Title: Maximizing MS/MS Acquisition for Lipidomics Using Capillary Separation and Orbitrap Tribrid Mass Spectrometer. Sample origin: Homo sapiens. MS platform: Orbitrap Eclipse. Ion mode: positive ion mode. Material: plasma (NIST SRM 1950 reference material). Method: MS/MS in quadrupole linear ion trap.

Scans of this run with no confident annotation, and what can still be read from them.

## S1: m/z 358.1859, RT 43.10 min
strong (>50%): [99.0441 [C5H7O2+]]
medium (10-50%): [100.0561]
weak (<10%): [269.9861,270.3011,54.9360,73.0550,341.0381,90.9450,226.1170,269.0790,225.1800,177.0830,57.0020,80.9720,97.0520,82.9920,55.9811,81.9691,125.0080,344.9810,325.1151,95.0970,85.1090,71.0320,84.0730,121.0261]
Call: Best ion formula, uncertain: C17H28NO7+. (p = 0.54)

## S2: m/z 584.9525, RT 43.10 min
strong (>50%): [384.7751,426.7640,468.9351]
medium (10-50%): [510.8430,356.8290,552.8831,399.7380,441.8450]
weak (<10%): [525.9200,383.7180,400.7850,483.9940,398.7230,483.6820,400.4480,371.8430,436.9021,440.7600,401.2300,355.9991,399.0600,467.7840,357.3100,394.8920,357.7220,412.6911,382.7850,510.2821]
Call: Likely inorganic or metal-containing ion. (p = 0.65)

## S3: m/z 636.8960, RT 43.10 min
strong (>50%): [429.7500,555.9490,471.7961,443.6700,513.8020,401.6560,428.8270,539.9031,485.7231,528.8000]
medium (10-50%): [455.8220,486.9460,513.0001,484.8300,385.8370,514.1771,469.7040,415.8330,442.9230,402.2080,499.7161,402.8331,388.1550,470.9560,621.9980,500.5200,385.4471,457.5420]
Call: Likely inorganic or metal-containing ion. (p = 0.65)
